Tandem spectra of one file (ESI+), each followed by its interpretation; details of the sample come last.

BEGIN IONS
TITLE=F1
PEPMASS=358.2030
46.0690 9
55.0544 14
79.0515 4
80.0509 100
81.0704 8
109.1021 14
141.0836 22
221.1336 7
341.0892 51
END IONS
Ion formula probably C21H28NO4+. Retention time: 7.2 min.

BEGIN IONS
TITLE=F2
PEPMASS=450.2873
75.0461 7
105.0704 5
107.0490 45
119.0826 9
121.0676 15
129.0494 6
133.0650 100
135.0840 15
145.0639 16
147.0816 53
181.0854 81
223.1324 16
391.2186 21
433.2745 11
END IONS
Fragments with one fitting formula: 105.0704 C8H9+. Candidate ion formulas, none certain: C22H44NO6S+ 0.20. Retention time: 7.2 min.

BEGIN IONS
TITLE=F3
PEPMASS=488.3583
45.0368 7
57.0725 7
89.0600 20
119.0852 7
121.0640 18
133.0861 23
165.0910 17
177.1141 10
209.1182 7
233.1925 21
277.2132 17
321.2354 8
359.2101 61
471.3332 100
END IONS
[M+NH4]+ of C26H46O7, probably CC(C)(C)CC(C)(C)c1ccc(OCCOCCOCCOCCOCCOCCO)cc1. Likely class: Benzene and substituted derivatives. (p = 0.77). Retention time: 7.2 min.
Assigned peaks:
  m/z 471.3332 C26H47O7+ (loss of NH3)
  m/z 209.1182 C12H17O3+
  m/z 165.0910 C10H13O2+
  m/z 121.0640 C8H9O+
  m/z 119.0852 C9H11+
Possible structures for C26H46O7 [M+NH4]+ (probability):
  0.77 CC(C)(C)CC(C)(C)c1ccc(OCCOCCOCCOCCOCCOCCO)cc1
  0.23 something else

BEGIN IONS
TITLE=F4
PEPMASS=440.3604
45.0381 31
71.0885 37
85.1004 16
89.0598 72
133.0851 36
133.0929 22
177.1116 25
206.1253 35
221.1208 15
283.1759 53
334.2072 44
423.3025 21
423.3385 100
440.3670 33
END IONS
Ion formula probably C22H50NO7+. This scan alone may not settle the call. Retention time: 7.2 min.

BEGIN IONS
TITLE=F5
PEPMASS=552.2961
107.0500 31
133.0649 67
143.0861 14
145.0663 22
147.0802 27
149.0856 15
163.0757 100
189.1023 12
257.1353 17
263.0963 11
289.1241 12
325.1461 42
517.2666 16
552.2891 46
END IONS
Ion formula probably C32H42NO7+. This scan alone may not settle the call. (p = 0.79). Retention time: 7.2 min.
Assigned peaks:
  m/z 289.1241 C20H17O2+
  m/z 163.0757 C10H11O2+
  m/z 147.0802 C10H11O+
  m/z 143.0861 C11H11+
  m/z 133.0649 C9H9O+
  m/z 107.0500 C7H7O+

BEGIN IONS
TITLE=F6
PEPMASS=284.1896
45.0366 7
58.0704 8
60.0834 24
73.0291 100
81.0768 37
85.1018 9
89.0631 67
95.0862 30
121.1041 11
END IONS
Fragments with one fitting formula: 95.0862 C7H11+, 85.1018 C6H13+, 73.0291 C3H5O2+. Retention time: 7.3 min.

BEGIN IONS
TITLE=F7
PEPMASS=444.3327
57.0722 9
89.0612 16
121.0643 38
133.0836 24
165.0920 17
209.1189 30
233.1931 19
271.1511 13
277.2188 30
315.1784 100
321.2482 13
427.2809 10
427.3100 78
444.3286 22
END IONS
The ion is C24H46NO6+. This scan alone may not settle the call. Retention time: 7.3 min.

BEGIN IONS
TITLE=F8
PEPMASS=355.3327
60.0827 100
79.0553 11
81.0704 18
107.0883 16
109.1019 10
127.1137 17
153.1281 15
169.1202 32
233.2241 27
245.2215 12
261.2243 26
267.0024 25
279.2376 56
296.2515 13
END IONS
Ion formula probably C21H43N2O2+. This scan alone may not settle the call. Much of the strong signal is not assigned to this ion. Retention time: 7.3 min.

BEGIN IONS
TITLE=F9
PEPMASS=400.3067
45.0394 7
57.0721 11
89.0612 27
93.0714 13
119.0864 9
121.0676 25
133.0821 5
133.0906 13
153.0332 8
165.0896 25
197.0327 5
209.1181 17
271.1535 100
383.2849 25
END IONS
The ion is C22H42NO5+. This scan alone may not settle the call. Retention time: 7.3 min.

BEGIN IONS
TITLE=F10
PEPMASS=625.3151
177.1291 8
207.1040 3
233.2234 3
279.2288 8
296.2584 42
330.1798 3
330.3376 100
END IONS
Ion formula probably C34H50KO8+. Another ion of the same compound would help confirm this. Much of the strong signal is not assigned to this ion. Retention time: 7.3 min.

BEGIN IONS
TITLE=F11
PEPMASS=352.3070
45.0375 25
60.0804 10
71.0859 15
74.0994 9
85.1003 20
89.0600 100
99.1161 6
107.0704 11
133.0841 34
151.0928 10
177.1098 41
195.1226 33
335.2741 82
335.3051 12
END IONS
The ion is C18H42NO5+. This scan alone may not settle the call. Retention time: 7.3 min.

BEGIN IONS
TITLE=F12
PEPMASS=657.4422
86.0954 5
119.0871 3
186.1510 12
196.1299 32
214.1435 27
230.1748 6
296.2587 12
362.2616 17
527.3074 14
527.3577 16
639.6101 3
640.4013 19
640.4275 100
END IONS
Ion formula probably C33H61N4O9+. Another ion of the same compound would help confirm this. Retention time: 7.3 min.

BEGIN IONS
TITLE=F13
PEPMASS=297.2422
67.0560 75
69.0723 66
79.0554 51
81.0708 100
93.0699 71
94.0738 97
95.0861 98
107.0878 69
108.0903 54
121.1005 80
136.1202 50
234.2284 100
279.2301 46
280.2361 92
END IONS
The ion is C18H33O3+. Much of the strong signal is not assigned to this ion. Retention time: 7.3 min.

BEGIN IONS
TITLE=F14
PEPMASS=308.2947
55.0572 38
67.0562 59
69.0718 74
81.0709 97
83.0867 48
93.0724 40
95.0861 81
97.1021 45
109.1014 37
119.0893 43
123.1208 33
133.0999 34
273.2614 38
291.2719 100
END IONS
The ion is C20H38NO+. This scan alone may not settle the call. Retention time: 7.3 min.

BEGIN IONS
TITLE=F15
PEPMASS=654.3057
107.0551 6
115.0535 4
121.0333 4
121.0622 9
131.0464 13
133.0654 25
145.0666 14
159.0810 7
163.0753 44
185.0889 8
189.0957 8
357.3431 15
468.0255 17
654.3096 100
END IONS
Ion formula probably C39H44NO8+. Retention time: 7.3 min.

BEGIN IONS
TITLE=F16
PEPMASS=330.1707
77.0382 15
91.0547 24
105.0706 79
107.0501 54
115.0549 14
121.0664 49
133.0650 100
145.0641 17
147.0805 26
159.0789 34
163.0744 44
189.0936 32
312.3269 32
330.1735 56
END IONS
[M+NH4]+ of C19H20O4; a weak lead is c1cc(OCC2CO2)ccc1Cc1ccc(OCC2CO2)cc1 or something close to it. Likely class: Benzene and substituted derivatives. (p = 0.56). Retention time: 7.3 min.
Assigned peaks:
  m/z 330.1735 precursor
  m/z 163.0744 C10H11O2+ (loss of C9H13NO2)
  m/z 147.0805 C10H11O+ (loss of C9H13NO3)
  m/z 145.0641 C10H9O+ (loss of C9H15NO3)
  m/z 133.0650 C9H9O+ (loss of C10H15NO3)
  m/z 115.0549 C9H7+
  m/z 107.0501 C7H7O+
  m/z 105.0706 C8H9+
  m/z 91.0547 C7H7+
  m/z 77.0382 C6H5+
Possible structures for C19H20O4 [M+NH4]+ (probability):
  0.30 c1cc(OCC2CO2)ccc1Cc1ccc(OCC2CO2)cc1
  0.12 c1ccc(OCC2CO2)c(Cc2ccccc2OCC2CO2)c1
  0.07 c1ccc(OCC2CO2)c(Cc2ccc(OCC3CO3)cc2)c1
  0.51 something else

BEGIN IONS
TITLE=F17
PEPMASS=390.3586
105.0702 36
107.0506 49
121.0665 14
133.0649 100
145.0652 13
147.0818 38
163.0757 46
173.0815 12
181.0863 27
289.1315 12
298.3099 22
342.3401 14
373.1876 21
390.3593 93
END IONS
Ion formula probably C22H48NO4+. Another ion of the same compound would help confirm this. Retention time: 7.3 min.

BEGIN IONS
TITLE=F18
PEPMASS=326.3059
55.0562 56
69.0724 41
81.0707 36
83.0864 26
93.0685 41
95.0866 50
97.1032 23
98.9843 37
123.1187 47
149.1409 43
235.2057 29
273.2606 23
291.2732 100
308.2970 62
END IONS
The ion is C20H40NO2+. Retention time: 7.3 min.

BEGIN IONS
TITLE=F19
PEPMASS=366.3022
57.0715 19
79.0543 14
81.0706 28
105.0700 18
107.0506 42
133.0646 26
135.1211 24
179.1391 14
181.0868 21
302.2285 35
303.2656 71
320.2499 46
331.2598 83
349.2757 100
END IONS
Ion formula probably C22H40NO3+. This scan alone may not settle the call. Retention time: 7.4 min.

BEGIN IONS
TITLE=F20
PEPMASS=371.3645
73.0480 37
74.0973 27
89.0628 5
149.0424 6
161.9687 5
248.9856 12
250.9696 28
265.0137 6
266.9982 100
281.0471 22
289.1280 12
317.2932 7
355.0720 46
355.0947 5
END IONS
Likely siloxane background ion. This scan alone may not settle the call. (p = 0.93). Retention time: 7.4 min.

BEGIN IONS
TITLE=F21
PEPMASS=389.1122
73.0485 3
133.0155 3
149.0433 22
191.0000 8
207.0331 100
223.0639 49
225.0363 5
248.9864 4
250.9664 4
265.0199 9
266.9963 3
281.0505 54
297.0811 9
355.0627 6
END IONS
Likely siloxane background ion. (p = 0.95). Retention time: 7.4 min.

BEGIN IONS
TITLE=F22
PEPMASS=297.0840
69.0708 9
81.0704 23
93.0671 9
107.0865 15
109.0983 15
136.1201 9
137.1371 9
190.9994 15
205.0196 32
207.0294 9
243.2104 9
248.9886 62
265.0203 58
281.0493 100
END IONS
Likely siloxane background ion. (p = 0.95). Retention time: 7.4 min.

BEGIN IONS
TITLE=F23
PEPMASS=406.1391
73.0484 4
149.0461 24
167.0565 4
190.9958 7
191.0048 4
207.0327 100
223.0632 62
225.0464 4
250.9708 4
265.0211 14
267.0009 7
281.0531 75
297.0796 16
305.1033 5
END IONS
Likely siloxane background ion. (p = 0.95). Retention time: 7.4 min.

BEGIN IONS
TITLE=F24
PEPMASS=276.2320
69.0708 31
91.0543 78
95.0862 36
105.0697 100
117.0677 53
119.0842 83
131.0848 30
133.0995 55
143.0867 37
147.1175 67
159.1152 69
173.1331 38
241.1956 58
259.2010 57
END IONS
Ion formula probably C18H30NO+. (p = 0.78). Retention time: 7.4 min.
Assigned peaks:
  m/z 241.1956 C18H25+ (loss of H2O + NH3)
  m/z 173.1331 C13H17+ (loss of C5H13NO)
  m/z 147.1175 C11H15+ (loss of C7H15NO)
  m/z 143.0867 C11H11+ (loss of C7H19NO)
  m/z 131.0848 C10H11+ (loss of C8H19NO)
  m/z 105.0697 C8H9+ (loss of C10H21NO)
  m/z 95.0862 C7H11+ (loss of C11H19NO)
  m/z 91.0543 C7H7+ (loss of C11H23NO)
  m/z 69.0708 C5H9+

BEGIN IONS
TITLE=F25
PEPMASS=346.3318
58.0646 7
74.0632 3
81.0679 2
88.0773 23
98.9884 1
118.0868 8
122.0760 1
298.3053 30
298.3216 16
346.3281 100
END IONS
Fragments with one fitting formula: 118.0868 C5H12NO2+, 58.0646 C3H8N+. Retention time: 7.4 min.

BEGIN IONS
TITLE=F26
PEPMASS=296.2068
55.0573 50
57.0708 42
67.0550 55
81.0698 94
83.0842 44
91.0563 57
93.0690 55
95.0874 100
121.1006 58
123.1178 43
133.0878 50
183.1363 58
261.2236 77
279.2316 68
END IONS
Fragments with one fitting formula: 123.1178 C9H15+, 81.0698 C6H9+, 67.0550 C5H7+, 57.0708 C4H9+. Retention time: 7.4 min.

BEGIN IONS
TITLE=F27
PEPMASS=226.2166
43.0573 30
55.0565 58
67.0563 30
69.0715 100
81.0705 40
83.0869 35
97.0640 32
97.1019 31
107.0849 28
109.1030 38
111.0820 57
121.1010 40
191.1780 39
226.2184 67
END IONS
The ion is C14H28NO+. This scan alone may not settle the call. Retention time: 7.4 min.

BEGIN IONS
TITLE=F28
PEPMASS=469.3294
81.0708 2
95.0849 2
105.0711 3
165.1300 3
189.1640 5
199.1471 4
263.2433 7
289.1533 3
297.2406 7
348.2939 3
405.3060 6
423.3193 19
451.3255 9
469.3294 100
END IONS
Ion formula probably C30H45O4+. The call may need more than this one scan. Retention time: 7.4 min.

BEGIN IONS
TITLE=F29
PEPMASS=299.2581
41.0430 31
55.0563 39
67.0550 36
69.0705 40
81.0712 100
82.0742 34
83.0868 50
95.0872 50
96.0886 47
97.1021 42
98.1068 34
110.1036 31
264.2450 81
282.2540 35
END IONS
The ion is C18H35O3+. Another ion of the same compound would help confirm this. Much of the strong signal is not assigned to this ion. Retention time: 7.4 min.

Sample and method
Source given for the study: unidentified soil organisms
Mass spectrometer: TripleTOF 5600
Material: soil
Method: positive mode, TripleTOF 5600
Data set: Nitrogen deposition soil samples
Accession: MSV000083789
